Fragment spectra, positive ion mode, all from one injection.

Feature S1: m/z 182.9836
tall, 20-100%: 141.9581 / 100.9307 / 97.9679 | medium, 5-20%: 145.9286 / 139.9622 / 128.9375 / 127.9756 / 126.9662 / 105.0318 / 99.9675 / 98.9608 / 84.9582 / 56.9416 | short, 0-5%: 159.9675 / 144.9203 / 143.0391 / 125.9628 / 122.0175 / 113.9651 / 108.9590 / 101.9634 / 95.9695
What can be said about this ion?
Likely inorganic or metal-containing ion. It comes off at 13.7 min.

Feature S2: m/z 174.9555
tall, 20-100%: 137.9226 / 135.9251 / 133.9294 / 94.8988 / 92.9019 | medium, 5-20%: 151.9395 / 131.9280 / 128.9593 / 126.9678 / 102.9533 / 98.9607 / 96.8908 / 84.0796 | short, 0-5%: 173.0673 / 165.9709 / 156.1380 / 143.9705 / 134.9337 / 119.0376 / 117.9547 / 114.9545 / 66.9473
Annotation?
Likely inorganic or metal-containing ion. It comes off at 12.7 min.

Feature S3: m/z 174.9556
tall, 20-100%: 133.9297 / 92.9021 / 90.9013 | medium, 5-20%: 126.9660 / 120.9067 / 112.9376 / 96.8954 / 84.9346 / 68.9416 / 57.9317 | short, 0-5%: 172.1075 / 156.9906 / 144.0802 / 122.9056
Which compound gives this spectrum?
Likely inorganic or metal-containing ion. It comes off at 12.8 min.

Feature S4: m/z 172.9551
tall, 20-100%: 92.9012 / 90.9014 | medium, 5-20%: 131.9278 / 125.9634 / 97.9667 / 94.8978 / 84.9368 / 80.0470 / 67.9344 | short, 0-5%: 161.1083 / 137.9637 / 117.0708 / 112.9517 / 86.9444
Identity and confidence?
Likely inorganic or metal-containing ion. It comes off at 13.0 min.

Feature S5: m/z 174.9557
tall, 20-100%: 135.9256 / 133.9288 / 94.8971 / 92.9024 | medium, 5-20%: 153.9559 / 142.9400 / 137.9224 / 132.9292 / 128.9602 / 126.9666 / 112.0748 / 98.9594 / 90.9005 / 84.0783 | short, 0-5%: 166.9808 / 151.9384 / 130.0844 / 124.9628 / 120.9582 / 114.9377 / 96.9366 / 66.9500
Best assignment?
Likely inorganic or metal-containing ion. It comes off at 12.7 min.

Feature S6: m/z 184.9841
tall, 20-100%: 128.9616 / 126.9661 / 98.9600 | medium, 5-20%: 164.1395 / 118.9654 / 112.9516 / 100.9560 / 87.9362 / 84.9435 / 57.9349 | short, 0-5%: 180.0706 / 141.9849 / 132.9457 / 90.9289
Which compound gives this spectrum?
Likely inorganic or metal-containing ion. It comes off at 12.7 min.

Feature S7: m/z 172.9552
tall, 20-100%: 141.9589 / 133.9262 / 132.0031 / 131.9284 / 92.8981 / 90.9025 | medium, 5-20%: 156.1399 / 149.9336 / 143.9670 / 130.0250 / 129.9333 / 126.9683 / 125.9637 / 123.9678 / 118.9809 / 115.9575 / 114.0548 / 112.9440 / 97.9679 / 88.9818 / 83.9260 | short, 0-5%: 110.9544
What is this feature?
Likely inorganic or metal-containing ion. It comes off at 13.2 min.

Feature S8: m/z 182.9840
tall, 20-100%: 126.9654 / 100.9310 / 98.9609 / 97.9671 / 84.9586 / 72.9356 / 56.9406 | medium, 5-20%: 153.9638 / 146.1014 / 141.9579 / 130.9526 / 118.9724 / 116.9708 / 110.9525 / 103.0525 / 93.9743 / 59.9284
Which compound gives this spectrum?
Likely inorganic or metal-containing ion. It comes off at 13.1 min.

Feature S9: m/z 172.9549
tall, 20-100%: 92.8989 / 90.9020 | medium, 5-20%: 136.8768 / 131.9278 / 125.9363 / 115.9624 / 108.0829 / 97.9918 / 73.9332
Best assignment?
Likely inorganic or metal-containing ion. It comes off at 13.2 min.

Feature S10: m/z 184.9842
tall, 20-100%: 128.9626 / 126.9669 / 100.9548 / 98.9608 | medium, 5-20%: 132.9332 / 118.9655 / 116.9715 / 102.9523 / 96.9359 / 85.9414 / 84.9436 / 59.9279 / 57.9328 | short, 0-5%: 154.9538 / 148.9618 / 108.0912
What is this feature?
Likely inorganic or metal-containing ion. It comes off at 12.7 min.

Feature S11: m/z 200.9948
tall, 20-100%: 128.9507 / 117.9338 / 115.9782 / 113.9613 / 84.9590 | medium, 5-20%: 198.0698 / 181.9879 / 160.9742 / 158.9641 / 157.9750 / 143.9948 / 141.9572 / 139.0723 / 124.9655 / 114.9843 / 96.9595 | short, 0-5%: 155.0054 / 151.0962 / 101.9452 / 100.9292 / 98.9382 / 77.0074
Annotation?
Likely inorganic or metal-containing ion. It comes off at 14.3 min.

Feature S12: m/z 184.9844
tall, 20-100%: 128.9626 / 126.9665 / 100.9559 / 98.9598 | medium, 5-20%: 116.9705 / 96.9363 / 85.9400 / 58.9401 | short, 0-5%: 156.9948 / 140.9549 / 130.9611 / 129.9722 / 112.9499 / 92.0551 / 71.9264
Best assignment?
Likely inorganic or metal-containing ion. It comes off at 12.7 min.

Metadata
Instrument: impact
Preparation in this study: Cultures extracted with 1:1 ethyl acetate/methanol, dried, resuspended in methanol with glycocholic acid, diluted 10-fold. Bruker Maxis II qTOF, Agilent UPLC, Kinetex C18, 9 min water-acetonitrile gradient with 0.1% formic acid, positive mode data-dependent MS/MS.
Run type: standard
Project: Porcine Gastric Mucin Impacts Pseudomonas aeruginosa Chemotype
